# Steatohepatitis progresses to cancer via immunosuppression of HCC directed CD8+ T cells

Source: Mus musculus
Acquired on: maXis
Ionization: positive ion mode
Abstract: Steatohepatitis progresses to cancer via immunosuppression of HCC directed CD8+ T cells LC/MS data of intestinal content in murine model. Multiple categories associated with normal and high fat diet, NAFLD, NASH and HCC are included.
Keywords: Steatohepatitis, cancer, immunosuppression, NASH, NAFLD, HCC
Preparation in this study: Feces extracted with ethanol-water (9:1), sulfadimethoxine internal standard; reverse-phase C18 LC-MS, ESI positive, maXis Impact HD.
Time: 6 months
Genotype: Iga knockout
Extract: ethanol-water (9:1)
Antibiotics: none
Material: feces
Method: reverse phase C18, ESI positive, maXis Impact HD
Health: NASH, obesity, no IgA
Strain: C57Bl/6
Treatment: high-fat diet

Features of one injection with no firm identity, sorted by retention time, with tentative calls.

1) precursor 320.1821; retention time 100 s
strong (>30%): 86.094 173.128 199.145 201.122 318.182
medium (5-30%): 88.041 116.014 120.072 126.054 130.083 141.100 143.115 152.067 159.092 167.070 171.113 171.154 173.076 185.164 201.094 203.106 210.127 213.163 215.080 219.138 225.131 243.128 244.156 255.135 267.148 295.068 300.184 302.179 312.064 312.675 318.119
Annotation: Ion formula C13H26N3O6+; adduct and structure open. This scan alone may not settle the call.

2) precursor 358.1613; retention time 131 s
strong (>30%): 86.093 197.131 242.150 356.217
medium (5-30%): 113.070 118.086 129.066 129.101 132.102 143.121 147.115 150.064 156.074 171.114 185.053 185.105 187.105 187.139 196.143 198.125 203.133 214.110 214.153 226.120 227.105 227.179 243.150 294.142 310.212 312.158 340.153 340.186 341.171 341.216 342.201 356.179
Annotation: By mass alone: 147.115 C11H15+, 129.066 C5H9N2O2+, 118.086 C5H12NO2+, 113.070 C5H9N2O+. Formula: undetermined. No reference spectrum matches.

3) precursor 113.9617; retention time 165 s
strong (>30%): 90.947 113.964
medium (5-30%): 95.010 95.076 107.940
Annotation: Reads as inorganic or metal-containing ion. This scan alone may not settle the call.

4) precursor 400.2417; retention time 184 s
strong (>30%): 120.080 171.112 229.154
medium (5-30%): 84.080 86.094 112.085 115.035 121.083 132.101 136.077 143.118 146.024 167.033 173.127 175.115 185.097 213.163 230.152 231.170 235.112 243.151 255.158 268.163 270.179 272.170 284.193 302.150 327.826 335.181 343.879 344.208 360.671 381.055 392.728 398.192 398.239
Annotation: By mass alone: 120.080 C8H10N+, 84.080 C5H10N+. Formula: undetermined. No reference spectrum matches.

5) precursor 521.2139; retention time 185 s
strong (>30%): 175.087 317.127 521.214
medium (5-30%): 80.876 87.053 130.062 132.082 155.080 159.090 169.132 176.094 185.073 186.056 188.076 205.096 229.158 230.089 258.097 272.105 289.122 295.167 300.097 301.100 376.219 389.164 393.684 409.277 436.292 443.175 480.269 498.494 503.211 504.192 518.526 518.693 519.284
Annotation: Ion C26H29N6O6+, likely [M+H]+ of C26H28N6O6; structure open.

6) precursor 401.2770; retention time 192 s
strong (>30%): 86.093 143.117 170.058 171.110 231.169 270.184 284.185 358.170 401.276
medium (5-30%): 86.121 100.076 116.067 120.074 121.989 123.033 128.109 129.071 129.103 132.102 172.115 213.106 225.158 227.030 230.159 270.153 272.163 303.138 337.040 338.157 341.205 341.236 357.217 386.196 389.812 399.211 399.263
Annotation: Ion formula probably C19H37N4O5+. This scan alone may not settle the call.

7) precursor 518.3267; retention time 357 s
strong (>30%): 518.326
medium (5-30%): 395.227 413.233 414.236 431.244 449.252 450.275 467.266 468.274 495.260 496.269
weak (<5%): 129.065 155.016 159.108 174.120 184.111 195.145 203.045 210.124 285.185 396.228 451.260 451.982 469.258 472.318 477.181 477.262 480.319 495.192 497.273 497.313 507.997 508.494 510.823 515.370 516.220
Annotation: Precursor loses CH2O2 to 472.318. By mass alone: 129.065 C5H9N2O2+. Formula: undetermined. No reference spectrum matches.

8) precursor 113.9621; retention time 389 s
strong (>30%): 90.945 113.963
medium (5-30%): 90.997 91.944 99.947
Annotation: Reads as inorganic or metal-containing ion.

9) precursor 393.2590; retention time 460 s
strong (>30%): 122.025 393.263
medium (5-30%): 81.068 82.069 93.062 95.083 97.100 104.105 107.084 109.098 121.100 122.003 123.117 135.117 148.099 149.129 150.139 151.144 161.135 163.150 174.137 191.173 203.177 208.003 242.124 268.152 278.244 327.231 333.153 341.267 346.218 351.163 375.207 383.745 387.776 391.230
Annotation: By mass alone: 135.117 C10H15+, 123.117 C9H15+, 121.100 C9H13+, 97.100 C7H13+. Formula: undetermined. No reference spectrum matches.

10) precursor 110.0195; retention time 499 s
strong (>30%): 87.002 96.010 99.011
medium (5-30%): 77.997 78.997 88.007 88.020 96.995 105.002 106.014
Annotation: Probably not a sample metabolite as such: magnesium adduct ion, MgC2H7O2Na+. This scan alone may not settle the call.

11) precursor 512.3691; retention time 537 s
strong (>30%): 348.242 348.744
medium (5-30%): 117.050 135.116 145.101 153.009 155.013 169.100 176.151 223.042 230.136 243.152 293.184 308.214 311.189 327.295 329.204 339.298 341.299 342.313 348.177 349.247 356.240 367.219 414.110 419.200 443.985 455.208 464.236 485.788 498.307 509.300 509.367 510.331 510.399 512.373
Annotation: By mass alone: 169.100 C13H13+, 145.101 C11H13+, 135.116 C10H15+. Formula: undetermined. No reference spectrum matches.

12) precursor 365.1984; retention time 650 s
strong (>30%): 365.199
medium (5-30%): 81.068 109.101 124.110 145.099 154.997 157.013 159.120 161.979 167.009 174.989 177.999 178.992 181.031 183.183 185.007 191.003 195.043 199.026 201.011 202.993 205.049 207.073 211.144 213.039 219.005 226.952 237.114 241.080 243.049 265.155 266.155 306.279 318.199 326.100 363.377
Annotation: By mass alone: 157.013 C6H5O5+, 109.101 C8H13+. Formula: undetermined. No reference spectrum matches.

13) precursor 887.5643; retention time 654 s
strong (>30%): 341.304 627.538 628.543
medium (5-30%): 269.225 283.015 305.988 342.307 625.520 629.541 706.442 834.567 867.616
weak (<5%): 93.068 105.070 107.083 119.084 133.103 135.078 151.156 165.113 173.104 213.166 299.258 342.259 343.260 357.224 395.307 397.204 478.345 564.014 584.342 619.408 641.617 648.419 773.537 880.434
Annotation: Ion formula probably C47H84O13P+. This scan alone may not settle the call.

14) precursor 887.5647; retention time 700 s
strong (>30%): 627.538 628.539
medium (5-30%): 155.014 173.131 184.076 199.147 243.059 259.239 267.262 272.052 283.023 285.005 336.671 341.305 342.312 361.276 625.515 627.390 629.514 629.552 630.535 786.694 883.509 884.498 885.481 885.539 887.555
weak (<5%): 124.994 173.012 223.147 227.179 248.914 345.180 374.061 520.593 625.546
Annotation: Ion formula probably C47H84O13P+.

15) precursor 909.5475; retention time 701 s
strong (>30%): 283.017 [C6H13NaO9P+] 909.547 [C47H83NaO13P+ (precursor)]
medium (5-30%): 97.095 125.004 184.073 203.054 [C8H11O6+] 204.091 284.024 313.986 326.242 340.295 341.299 395.317 435.902 461.376 463.261 533.268 563.800 569.339 [C25H55NaO10P+] 576.478 612.616 613.573 [C38H77O5+] 628.533 649.514 650.516 654.560 678.635 747.633 760.599 765.558 839.781 867.019 905.653 905.682 906.689 907.531
Annotation: Probably PI 38:4, C47H83O13P, as [M+Na]+.
